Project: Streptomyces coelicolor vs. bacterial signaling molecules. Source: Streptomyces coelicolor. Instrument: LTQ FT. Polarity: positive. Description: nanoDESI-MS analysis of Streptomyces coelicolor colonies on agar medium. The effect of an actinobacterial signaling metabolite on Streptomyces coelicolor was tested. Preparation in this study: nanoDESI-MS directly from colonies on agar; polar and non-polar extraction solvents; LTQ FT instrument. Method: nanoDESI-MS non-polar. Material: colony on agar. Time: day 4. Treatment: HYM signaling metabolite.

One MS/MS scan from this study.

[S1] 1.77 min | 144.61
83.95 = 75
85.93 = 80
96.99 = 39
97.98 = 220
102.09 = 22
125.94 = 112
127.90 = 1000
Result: Likely inorganic or metal-containing ion.
